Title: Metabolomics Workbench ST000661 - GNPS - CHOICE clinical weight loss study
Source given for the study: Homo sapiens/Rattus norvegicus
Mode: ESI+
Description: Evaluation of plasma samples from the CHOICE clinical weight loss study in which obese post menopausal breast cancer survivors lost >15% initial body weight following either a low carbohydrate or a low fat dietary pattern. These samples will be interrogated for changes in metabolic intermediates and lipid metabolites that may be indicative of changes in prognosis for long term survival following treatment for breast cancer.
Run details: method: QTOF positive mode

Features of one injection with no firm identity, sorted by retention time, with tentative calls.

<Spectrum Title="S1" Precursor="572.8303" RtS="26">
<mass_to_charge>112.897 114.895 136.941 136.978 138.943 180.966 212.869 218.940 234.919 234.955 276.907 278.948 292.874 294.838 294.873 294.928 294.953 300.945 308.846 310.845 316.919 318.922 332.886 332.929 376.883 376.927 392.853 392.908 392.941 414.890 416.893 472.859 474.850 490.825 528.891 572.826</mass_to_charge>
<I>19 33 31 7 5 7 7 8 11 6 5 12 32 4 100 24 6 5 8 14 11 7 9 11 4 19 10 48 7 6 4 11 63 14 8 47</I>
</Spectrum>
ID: Likely inorganic or metal-containing ion. Confidence 0.80.

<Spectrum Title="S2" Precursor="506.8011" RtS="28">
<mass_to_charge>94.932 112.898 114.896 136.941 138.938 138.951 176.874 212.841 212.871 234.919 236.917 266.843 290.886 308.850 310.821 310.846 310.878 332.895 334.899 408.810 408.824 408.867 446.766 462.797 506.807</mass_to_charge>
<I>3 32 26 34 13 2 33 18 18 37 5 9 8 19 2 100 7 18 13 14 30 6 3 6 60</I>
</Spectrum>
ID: Likely inorganic or metal-containing ion. Confidence 0.80.

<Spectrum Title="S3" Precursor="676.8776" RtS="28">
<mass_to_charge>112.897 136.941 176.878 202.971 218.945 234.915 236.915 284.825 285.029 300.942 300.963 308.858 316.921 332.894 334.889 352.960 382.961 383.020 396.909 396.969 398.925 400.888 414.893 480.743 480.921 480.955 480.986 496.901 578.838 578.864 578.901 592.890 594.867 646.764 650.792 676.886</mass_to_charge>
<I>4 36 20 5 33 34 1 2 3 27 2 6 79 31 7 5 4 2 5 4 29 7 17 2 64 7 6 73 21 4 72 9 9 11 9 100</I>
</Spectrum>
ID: Likely inorganic or metal-containing ion. Confidence 0.80.

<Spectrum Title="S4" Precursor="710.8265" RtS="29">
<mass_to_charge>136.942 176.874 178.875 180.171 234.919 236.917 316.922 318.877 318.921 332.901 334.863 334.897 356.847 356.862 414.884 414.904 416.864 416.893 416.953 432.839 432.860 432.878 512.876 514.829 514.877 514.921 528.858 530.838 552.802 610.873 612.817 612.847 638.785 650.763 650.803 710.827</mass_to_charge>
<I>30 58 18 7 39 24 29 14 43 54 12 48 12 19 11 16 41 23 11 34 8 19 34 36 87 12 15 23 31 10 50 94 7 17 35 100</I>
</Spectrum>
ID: Likely salt cluster ion: C9H13O20PNa7K2+. Confidence 0.53.

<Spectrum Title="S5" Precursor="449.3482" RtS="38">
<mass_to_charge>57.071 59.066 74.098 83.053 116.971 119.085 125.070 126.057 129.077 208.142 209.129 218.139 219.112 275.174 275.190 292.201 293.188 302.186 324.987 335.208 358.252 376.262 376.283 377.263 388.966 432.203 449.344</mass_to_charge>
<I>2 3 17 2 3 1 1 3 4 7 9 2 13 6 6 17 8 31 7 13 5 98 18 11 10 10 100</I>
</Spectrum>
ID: Tentative formulas, best first: C25H45N4O3+ (score 0.12, explains 68%).

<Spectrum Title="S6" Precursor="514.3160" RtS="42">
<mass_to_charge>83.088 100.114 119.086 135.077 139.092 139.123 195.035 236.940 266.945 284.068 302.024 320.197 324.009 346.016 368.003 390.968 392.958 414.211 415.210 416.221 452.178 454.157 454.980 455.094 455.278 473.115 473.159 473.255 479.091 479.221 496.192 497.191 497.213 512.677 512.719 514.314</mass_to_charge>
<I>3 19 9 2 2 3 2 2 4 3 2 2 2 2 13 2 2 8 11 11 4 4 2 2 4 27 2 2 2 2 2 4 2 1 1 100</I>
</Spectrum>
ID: Low-mass fragments fit 139.123 C8H15N2+, 119.086 C9H11+.

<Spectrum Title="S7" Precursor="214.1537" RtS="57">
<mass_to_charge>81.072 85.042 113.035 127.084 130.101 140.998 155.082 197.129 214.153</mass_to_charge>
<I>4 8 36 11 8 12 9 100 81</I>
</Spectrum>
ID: Tentative formulas, best first: C10H20N3O2+ (score 0.90, explains 57%). The first would be C10H19N3O2 as [M+H]+. If C10H20N3O2+: peaks explained: 197.129 C10H17N2O2+, 155.082 C7H11N2O2+, 113.035 C4H5N2O2+.

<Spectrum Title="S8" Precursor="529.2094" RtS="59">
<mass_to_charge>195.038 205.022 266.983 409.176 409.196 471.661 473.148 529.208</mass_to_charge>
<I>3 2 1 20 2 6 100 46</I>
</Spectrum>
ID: Losses from the precursor: C4H8 to 473.148. Tentative formulas, best first: C32H30N2NaO4+ (score 0.47, explains 84%).

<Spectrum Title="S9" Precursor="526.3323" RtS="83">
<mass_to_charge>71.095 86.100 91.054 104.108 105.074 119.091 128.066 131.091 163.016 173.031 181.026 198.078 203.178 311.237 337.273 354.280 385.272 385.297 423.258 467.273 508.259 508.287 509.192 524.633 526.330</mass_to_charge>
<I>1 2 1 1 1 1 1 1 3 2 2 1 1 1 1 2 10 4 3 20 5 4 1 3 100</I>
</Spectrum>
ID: Best ion formula, uncertain: C28H49NO6P+. This ion alone may not settle the call.

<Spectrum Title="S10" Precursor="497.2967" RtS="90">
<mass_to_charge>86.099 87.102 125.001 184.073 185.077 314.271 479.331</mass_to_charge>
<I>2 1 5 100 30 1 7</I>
<ion>"" "" "C2H6O4P+" "C5H15NO4P+" "" "" ""</ion>
</Spectrum>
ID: Best ion formula, uncertain: C22H46N2O8P+. Likely class: Glycerophospholipids. Confidence 0.53.

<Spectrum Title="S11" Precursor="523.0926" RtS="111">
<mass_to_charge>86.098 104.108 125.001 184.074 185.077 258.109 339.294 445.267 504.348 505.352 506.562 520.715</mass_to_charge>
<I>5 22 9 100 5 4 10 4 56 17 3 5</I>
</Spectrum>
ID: Low-mass fragments fit 104.108 C5H14NO+, 86.098 C5H12N+. Often a marker: 104.108 (choline); isomers are possible.

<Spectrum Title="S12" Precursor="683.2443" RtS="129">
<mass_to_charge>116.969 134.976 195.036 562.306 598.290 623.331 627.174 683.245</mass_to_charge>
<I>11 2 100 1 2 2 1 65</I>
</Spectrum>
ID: Not annotated.

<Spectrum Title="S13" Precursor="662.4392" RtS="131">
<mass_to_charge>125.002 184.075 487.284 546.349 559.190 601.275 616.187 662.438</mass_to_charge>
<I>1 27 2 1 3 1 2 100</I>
<ion>"" "" "C25H44O7P+" "" "" "" "" "precursor"</ion>
</Spectrum>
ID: Best ion formula, uncertain: C34H65NO9P+. Likely class: Glycerophospholipids. Confidence 0.81.

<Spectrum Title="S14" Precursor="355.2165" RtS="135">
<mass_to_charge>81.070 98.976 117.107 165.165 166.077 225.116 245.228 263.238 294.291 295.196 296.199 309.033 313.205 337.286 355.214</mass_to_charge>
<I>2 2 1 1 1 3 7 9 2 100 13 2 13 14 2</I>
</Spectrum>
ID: Losses from the precursor: C2H2O to 313.205, C2H4O2 to 295.196.

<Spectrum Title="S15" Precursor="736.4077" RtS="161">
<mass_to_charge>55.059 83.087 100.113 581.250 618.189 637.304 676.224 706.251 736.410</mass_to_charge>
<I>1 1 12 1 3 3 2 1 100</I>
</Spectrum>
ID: Low-mass fragments fit 100.113 C6H14N+, 83.087 C6H11+.

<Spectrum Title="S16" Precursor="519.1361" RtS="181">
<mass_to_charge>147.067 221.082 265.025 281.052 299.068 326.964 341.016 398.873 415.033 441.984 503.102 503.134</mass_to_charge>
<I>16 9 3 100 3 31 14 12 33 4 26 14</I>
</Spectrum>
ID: Likely siloxane background ion. Confidence 0.95.
